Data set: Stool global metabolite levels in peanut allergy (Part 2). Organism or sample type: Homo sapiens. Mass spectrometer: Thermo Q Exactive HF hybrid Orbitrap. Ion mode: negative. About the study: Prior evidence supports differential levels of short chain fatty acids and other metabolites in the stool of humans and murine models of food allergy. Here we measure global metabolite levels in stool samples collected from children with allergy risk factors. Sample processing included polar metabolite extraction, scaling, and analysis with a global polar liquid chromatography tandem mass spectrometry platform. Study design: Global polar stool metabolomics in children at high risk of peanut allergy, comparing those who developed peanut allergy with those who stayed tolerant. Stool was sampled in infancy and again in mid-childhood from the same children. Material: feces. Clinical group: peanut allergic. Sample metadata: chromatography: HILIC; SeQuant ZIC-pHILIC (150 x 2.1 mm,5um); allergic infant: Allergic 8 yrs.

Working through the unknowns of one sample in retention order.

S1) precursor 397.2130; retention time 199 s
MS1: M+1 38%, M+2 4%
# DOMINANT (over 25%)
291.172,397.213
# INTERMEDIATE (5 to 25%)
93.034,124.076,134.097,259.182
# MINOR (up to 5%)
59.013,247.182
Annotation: Best ion formula, uncertain: C23H29N2O4-.
Annotated peaks: 397.213: C23H29N2O4- (precursor) | 291.172: C16H23N2O3- | 259.182: C16H23N2O- | 247.182: C15H23N2O- | 134.097: C9H12N-

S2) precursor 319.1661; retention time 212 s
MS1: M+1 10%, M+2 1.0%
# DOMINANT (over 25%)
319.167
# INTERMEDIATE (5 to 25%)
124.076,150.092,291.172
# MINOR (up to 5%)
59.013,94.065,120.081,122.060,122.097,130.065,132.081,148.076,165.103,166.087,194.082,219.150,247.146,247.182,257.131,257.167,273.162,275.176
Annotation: Losses from the precursor: CO to 291.172, CO2 to 275.176.

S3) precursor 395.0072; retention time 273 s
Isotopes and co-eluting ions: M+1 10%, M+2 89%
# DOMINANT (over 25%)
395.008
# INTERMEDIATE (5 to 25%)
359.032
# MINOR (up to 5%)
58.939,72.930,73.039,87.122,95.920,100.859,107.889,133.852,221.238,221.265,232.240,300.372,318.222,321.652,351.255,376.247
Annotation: [M-H]- of C12H19Cl3O8; a weak lead is Sucralose, OCC1OC(OC2(CCl)OC(CCl)C(O)C2O)C(O)C(O)C1Cl or something close to it. Class: Organooxygen compounds.
Structure candidates for C12H19Cl3O8 [M-H]-, most likely first: Sucralose, OCC1OC(OC2(CCl)OC(CCl)C(O)C2O)C(O)C(O)C1Cl (0.67) | OCC1OC(OC2(CCl)OC(CO)C(Cl)C2O)C(O)C(O)C1Cl (0.05) | OCC1OC(OC2(CCl)OC(CCl)C(Cl)C2O)C(O)C(O)C1O (0.05) | other (0.23)
Annotated peaks: 395.008: C12H18Cl3O8- (precursor) | 359.032: C12H17Cl2O8- (HCl lost)

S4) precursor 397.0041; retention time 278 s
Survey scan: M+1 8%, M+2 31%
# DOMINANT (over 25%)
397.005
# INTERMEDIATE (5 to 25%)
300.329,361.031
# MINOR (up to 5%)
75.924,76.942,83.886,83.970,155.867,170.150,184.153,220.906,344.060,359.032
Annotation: Best ion formula, uncertain: C12H18Cl3O8-. What was isolated is the M+2 isotope of that ion.

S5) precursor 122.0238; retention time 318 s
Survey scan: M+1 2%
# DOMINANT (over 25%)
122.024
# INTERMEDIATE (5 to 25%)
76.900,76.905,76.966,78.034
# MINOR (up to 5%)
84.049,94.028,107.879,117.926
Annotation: Reads as inorganic or metal-containing ion.

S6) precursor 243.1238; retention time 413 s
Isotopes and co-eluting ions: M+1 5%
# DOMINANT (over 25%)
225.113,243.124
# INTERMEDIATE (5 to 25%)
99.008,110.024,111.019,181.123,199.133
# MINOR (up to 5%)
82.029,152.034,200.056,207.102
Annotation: Ion formula C12H19O5-; adduct and structure open. This scan alone may not settle the call.
Annotated peaks: 243.124: C12H19O5- (precursor) | 225.113: C12H17O4- (H2O lost) | 207.102: C12H15O3- (2 H2O lost) | 199.133: C11H19O3- (CO2 lost) | 181.123: C11H17O2- (CH2O3 lost)

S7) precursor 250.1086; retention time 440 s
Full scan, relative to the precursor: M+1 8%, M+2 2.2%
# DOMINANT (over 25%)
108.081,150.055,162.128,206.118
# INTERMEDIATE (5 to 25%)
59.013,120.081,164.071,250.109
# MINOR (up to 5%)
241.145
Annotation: Losses from the precursor: CO2 to 206.118. Small ions: 162.128 C11H16N-.

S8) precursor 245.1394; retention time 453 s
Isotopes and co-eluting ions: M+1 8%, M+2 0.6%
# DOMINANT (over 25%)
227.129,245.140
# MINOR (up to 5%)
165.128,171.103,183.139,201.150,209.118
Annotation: [M-H]- of C12H22O5; a weak lead is 5-hydroxydodecanedioic acid, O=C(O)CCCCCCC(O)CCCC(=O)O or something close to it.
Structure candidates for C12H22O5 [M-H]-, most likely first: 5-hydroxydodecanedioic acid, O=C(O)CCCCCCC(O)CCCC(=O)O (0.20) | 6-hydroxydodecanedioic acid, O=C(O)CCCCCC(O)CCCCC(=O)O (0.16) | 4-hydroxydodecanedioic acid, O=C(O)CCCCCCCC(O)CCC(=O)O (in silico) (0.06) | other (0.58)
Annotated peaks: 245.140: C12H21O5- (precursor) | 227.129: C12H19O4- (H2O lost) | 209.118: C12H17O3- (2 H2O lost) | 201.150: C11H21O3- (CO2 lost) | 183.139: C11H19O2- (CH2O3 lost) | 165.128: C11H17O- (CH4O4 lost)

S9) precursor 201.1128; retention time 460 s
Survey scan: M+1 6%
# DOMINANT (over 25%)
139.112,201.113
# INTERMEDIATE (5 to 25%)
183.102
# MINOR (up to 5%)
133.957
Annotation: [M-H]- of C10H18O4; best candidate, uncertain: Sebacic acid, O=C(O)CCCCCCCCC(=O)O.

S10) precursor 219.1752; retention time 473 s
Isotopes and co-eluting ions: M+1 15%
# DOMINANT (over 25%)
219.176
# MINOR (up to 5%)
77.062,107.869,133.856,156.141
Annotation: Best ion formula, uncertain: C15H23O-.

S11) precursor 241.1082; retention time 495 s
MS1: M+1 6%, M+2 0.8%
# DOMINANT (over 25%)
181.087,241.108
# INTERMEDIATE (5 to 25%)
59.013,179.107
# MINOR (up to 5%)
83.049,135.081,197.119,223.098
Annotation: Ion formula C12H17O5-; adduct and structure open. This scan alone may not settle the call.
Annotated peaks: 241.108: C12H17O5- (precursor) | 223.098: C12H15O4- (H2O lost) | 181.087: C10H13O3- (C2H4O2 lost) | 179.107: C11H15O2- (CH2O3 lost)

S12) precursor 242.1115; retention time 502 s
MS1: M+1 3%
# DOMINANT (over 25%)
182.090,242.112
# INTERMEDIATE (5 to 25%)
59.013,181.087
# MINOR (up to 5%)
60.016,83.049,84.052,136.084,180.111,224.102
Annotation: Best ion formula, uncertain: C12H17O5-. What was isolated is the M+1 isotope of that ion.

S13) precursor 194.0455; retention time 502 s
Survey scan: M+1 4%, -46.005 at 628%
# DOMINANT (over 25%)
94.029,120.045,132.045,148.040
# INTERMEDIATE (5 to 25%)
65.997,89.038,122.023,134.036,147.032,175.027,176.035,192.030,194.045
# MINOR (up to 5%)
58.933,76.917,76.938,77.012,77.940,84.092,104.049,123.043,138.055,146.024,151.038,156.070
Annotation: Losses from the precursor: H2O to 176.035, CH2O2 to 148.040, C2H2O3 to 120.045.

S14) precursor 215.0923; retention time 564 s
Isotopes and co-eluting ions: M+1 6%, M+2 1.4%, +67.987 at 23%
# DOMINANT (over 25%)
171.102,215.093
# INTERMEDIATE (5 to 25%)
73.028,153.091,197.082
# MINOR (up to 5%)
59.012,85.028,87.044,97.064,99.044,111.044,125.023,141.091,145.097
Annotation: Best ion formula, uncertain: C10H15O5-. The call may need more than this one scan.
Annotated peaks: 215.093: C10H15O5- (precursor) | 197.082: C10H13O4- (H2O lost) | 171.102: C9H15O3- (CO2 lost) | 153.091: C9H13O2- (CH2O3 lost)

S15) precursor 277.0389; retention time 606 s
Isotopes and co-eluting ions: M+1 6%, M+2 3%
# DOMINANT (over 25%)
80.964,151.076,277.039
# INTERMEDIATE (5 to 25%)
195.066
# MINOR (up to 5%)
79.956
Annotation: Best ion formula, uncertain: C10H13O7S-.
Annotated peaks: 277.039: C10H13O7S- (precursor) | 195.066: C10H11O4- (H2O3S lost) | 151.076: C9H11O2-
